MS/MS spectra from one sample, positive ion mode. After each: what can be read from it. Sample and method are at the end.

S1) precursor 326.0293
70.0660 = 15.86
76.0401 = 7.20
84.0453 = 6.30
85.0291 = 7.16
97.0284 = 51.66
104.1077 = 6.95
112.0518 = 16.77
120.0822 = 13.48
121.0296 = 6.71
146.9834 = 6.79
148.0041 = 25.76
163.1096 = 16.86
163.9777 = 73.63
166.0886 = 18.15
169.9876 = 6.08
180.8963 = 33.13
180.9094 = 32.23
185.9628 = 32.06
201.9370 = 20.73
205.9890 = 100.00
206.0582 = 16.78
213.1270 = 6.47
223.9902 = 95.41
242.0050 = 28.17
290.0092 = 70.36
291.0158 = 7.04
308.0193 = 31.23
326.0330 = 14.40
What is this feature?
Precursor loses H2O to 308.0193, 2 H2O to 290.0092, C6H10O5 to 163.9777. Small ions: 104.1077 C5H14NO+, 85.0291 C4H5O2+, 84.0453 C4H6NO+, 76.0401 C2H6NO2+, 70.0660 C4H8N+. Commonly read as 70.0660 (proline immonium), though other structures fit. Candidate ion formulas, none certain: C8H12N3O9S+, score 0.20. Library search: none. RT = 0.7 min

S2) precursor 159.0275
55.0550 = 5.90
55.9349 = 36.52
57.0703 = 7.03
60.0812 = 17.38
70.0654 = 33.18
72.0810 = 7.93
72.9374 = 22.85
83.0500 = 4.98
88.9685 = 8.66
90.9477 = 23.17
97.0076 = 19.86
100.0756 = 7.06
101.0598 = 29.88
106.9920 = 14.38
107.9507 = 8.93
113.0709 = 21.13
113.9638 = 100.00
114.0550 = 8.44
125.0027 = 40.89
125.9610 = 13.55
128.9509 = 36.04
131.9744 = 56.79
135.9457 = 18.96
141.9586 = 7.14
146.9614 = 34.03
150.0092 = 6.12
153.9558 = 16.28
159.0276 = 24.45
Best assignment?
Likely inorganic or metal-containing ion. A better scan would help confirm this. (p = 0.78). RT = 0.8 min

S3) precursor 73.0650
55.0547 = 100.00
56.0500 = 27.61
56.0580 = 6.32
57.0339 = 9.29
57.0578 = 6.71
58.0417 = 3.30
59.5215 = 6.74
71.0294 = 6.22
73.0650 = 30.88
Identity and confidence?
Ion C4H9O+, likely [M+H]+ of C4H8O; structure open. (p = 0.99). RT = 0.8 min.
Ranked candidates for C4H8O [M+H]+: 2-methylpropanal, CC(C)C=O (0.39); Butanone, CCC(C)=O (0.11); not listed (0.50)
Peak formulas, by exact mass: 55.0547: C4H7+ loss of H2O; 57.0339: C3H5O+ loss of CH4; 73.0650: C4H9O+ precursor

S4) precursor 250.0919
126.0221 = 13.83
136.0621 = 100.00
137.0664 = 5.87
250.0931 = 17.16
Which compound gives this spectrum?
The ion is C10H12N5O3+. (p = 1.00). RT = 0.6 min.
Ranked candidates: Adenosine, Nc1ncnc2c1ncn2C1OC(CO)C(O)C1O as [M+H-H2O]+ (0.30); Nc1ncnc2c1ncn2C1OC(CO)=CC1O as [M+H]+ (0.07); 5-(6-aminopurin-9-yl)-3-hydroxyoxolane-2-carbaldehyde, Nc1ncnc2c1ncn2C1CC(O)C(C=O)O1 as [M+H]+ (0.05); not listed (0.58)
Peak formulas, by exact mass: 136.0621: C5H6N5+; 250.0931: C10H12N5O3+ precursor

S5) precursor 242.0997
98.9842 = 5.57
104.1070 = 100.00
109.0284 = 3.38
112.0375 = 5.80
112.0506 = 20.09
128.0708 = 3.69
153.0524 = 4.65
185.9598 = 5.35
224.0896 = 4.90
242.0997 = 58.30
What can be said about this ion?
Likely pantothenic acid, CC(C)(CO)C(O)C(=O)NCCC(=O)O (C9H17NO5, [M+Na]+). (p = 0.84). RT = 0.7 min.
Ranked candidates for C9H17NO5 [M+Na]+: pantothenic acid, CC(C)(CO)C(O)C(=O)NCCC(=O)O (0.84); not listed (0.16)
Peak formulas, by exact mass: 104.1070: C5H14NO+; 112.0375: C3H7NNaO2+; 153.0524: C6H10NaO3+ loss of C3H7NO2; 224.0896: C9H15NNaO4+ loss of H2O; 242.0997: C9H17NNaO5+ precursor

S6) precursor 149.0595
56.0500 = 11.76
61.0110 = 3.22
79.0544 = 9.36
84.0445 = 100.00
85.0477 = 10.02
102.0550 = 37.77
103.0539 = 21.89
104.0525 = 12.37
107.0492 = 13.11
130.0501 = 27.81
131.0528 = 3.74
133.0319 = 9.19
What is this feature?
Ion formula probably C9H9O2+. Another ion of the same compound would help confirm this. Some main peaks are unassigned, so the spectrum may be mixed. RT = 0.6 min

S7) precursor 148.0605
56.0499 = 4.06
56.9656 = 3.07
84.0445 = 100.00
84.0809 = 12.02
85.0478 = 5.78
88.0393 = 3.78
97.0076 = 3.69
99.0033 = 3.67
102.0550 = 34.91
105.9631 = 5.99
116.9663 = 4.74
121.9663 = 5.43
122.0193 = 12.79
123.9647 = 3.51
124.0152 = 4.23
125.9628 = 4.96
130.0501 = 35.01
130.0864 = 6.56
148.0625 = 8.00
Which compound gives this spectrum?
Likely glutamic acid, NC(CCC(=O)O)C(=O)O (C5H9NO4, [M+H]+). Class: Carboxylic acids and derivatives. (p = 0.90). RT = 1.4 min.
Ranked candidates for C5H9NO4 [M+H]+: glutamic acid, NC(CCC(=O)O)C(=O)O (0.90); not listed (0.10)
Peak formulas, by exact mass: 56.0499: C3H6N+ loss of C2H4O4; 84.0445: C4H6NO+ loss of CH2O2 + H2O; 102.0550: C4H8NO2+ loss of CH2O2; 130.0501: C5H8NO3+ loss of H2O

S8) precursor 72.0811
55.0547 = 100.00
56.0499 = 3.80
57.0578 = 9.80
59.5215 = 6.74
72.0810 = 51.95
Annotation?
The ion is C4H10N+. May be an in-source fragment. (p = 1.00). RT = 0.8 min.
Peak formulas, by exact mass: 55.0547: C4H7+ loss of NH3; 72.0810: C4H10N+ precursor

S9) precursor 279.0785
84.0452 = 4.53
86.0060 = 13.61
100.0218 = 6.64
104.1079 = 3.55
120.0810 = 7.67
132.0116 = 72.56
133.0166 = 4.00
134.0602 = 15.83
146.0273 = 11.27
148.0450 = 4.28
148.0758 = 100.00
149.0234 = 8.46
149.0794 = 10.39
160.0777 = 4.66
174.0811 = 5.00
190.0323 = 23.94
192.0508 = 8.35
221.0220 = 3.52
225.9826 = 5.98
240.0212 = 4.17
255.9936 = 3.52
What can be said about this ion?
[M+H]+ of C13H14N2O3S; best candidate, uncertain: O=C(O)C1CSC(Cc2c[nH]c3ccc(O)cc23)N1. (p = 0.64). RT = 1.3 min.
Ranked candidates for C13H14N2O3S [M+H]+: O=C(O)C1CSC(Cc2c[nH]c3ccc(O)cc23)N1 (0.64); not listed (0.36)
Peak formulas, by exact mass: 84.0452: C4H6NO+; 86.0060: C3H4NS+; 100.0218: C4H6NS+; 120.0810: C8H10N+; 132.0116: C4H6NO2S+; 134.0602: C8H8NO+; 146.0273: C5H8NO2S+; 148.0758: C9H10NO+; 149.0234: C8H5O3+; 190.0323: C10H8NOS+ loss of C3H7NO2

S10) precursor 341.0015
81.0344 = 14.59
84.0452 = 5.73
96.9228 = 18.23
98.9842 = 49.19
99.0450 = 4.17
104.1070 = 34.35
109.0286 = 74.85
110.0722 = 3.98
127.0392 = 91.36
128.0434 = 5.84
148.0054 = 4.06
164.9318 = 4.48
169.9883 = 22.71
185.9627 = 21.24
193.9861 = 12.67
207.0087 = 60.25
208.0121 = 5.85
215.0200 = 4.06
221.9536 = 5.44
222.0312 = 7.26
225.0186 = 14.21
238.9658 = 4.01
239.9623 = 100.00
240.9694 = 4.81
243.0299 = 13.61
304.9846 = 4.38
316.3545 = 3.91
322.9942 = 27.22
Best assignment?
Ion C6H15O12P2+, likely [M+H]+ of C6H14O12P2; structure open. (p = 0.87). RT = 0.7 min.
Ranked candidates for C6H14O12P2 [M+H]+: 1,6-di-O-phosphono-fructose, O=C(COP(=O)(O)O)C(O)C(O)C(O)COP(=O)(O)O (0.14); O=P(O)(O)OCC1OC(O)C(O)C(OP(=O)(O)O)C1O (0.13); Fosfructose, O=P(O)(O)OCC1OC(O)(COP(=O)(O)O)C(O)C1O (0.06); O=C(C(CO)OP(=O)(O)O)C(O)C(O)COP(=O)(O)O (0.04); Glucose-1,6-diphosphate, O=P(O)(O)OCC1OC(OP(=O)(O)O)C(O)C(O)C1O (0.04); not listed (0.59)
Peak formulas, by exact mass: 81.0344: C5H5O+; 98.9842: H4O4P+; 99.0450: C5H7O2+; 109.0286: C6H5O2+; 127.0392: C6H7O3+; 304.9846: C6H11O10P2+ loss of 2 H2O; 322.9942: C6H13O11P2+ loss of H2O

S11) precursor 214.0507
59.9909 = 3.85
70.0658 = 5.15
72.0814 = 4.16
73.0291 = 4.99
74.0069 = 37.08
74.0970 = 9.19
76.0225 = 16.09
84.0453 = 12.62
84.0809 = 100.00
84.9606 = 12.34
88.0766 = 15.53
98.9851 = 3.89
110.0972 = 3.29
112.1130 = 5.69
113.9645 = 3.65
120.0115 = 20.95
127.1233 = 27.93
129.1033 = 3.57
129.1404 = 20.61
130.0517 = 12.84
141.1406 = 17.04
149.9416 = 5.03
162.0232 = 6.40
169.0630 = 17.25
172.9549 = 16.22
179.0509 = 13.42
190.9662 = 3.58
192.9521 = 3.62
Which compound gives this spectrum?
[M+Na]+ of C7H13NO3S; best candidate, uncertain: N-acetyl-dl-methionine, CSCCC(NC(C)=O)C(=O)O. Another ion of the same compound would help confirm this. (p = 0.62). RT = 1.0 min.
Peak formulas, by exact mass: 70.0658: C4H8N+; 72.0814: C4H10N+; 73.0291: C3H5O2+; 74.0069: C2H4NS+; 74.0970: C4H12N+; 76.0225: C2H6NS+; 84.0453: C4H6NO+; 84.0809: C5H10N+; 88.0766: C4H10NO+; 120.0115: C3H6NO2S+ loss of C4H7NaO; 162.0232: C5H8NO3S+ loss of C2H5Na

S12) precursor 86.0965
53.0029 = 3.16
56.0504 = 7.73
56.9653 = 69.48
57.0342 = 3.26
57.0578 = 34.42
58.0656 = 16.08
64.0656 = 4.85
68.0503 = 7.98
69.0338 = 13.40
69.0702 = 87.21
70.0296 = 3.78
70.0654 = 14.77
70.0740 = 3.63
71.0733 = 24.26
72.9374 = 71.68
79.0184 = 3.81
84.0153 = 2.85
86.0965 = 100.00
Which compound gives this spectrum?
Ion C5H12N+, likely [M+H]+ of C5H11N; structure open. (p = 0.75). RT = 0.8 min.
Ranked candidates for C5H11N [M+H]+: Piperidine, C1CCNCC1 (0.08); pentan-2-imine, CCCC(C)=N (0.07); not listed (0.85)
Peak formulas, by exact mass: 56.0504: C3H6N+ loss of C2H6; 58.0656: C3H8N+ loss of C2H4; 69.0702: C5H9+ loss of NH3; 70.0654: C4H8N+ loss of CH4; 86.0965: C5H12N+ precursor

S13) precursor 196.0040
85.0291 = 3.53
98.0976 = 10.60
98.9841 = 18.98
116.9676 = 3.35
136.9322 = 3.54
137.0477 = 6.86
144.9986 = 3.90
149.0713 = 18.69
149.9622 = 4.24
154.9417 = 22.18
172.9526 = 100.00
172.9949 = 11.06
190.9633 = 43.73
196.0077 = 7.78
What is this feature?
The ion is C6H7NNaO3S+. Another ion of the same compound would help confirm this. Some main peaks are unassigned, so the spectrum may be mixed. RT = 0.8 min

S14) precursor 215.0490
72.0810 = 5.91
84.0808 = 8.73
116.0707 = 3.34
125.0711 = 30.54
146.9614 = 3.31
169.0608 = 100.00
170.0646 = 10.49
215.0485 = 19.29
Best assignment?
Ion formula probably C8H11N2O3S+. (p = 0.80). RT = 0.6 min.
Peak formulas, by exact mass: 84.0808: C5H10N+; 125.0711: C6H9N2O+ loss of C2H2O2S; 169.0608: C7H9N2O3+ loss of CH2S; 215.0485: C8H11N2O3S+ precursor

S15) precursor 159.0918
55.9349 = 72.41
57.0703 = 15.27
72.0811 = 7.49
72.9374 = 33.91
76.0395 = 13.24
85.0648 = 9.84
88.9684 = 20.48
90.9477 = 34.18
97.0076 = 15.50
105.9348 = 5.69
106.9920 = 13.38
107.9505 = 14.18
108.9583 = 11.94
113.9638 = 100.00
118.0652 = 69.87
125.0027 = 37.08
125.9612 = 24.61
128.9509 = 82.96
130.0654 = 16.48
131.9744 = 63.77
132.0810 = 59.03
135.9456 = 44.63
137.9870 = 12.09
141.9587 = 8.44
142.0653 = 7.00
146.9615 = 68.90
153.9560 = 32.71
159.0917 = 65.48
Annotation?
Ion formula probably C10H11N2+. Some main peaks are unassigned, so the spectrum may be mixed. RT = 1.2 min

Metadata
Sample origin: Mus musculus
MS platform: Q-Exactive
Preparation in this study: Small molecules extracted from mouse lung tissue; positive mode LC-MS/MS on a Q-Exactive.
Method: positive mode LC-MS/MS, Q-Exactive
Medium: high-fat diet
Treatment: air control
Genotype: LDLR knockout
Time: 8 weeks
Latitude and longitude as deposited: 32.84 N, 117.26 W
Material: lung tissue
Setting: On counter
Dataset: Mouse Lung Tissue Extract
Repository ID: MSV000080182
